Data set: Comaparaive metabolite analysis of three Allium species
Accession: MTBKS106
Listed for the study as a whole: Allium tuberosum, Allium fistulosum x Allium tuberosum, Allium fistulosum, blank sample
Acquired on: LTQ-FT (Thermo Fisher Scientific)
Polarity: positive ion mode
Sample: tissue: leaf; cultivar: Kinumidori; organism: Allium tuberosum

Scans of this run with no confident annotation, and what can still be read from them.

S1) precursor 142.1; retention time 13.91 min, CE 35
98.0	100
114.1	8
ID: Tentative composition C6H12N3O+. A better scan would help confirm this.

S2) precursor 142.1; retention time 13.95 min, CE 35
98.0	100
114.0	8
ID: Tentative composition C6H12N3O+.

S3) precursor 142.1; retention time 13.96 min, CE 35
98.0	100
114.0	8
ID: Tentative composition C6H12N3O+. A better scan would help confirm this.

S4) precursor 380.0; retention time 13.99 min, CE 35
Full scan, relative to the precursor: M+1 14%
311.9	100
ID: Reads as inorganic or metal-containing ion. A better scan would help confirm this. Estimated probability 0.78.

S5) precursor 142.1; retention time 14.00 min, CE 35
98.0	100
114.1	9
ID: Tentative composition C6H12N3O+. A better scan would help confirm this.

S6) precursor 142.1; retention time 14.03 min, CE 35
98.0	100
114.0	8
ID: Tentative composition C6H12N3O+. A better scan would help confirm this. The spectrum may be mixed.

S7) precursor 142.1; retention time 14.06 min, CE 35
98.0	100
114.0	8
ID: Tentative composition C6H12N3O+. A better scan would help confirm this.

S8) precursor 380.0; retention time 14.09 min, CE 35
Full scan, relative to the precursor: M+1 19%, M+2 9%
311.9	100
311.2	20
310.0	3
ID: Reads as inorganic or metal-containing ion. A better scan would help confirm this. Estimated probability 0.78.

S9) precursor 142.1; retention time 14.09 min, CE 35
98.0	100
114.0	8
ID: Tentative composition C6H12N3O+. A better scan would help confirm this.

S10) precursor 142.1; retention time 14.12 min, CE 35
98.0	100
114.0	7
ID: Tentative composition C6H12N3O+. A better scan would help confirm this.

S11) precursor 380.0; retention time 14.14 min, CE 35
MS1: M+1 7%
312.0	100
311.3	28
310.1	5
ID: Reads as inorganic or metal-containing ion. A better scan would help confirm this. Estimated probability 0.78.

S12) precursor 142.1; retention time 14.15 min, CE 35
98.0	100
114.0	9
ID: Tentative composition C6H12N3O+. A better scan would help confirm this.

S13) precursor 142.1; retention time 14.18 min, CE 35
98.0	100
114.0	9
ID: Tentative composition C6H12N3O+. A better scan would help confirm this.

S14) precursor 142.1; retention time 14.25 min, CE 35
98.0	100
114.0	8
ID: Tentative composition C6H12N3O+. A better scan would help confirm this.

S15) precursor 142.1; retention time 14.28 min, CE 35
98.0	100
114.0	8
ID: Tentative composition C6H12N3O+. A better scan would help confirm this.

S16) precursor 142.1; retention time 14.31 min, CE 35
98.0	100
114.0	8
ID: Tentative composition C6H12N3O+. A better scan would help confirm this.

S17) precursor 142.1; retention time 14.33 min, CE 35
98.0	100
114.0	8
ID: Tentative composition C6H12N3O+. A better scan would help confirm this.

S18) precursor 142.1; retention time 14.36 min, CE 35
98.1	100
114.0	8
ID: Tentative composition C6H12N3O+. A better scan would help confirm this.

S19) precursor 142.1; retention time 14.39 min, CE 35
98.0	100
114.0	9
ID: Tentative composition C6H12N3O+. A better scan would help confirm this.
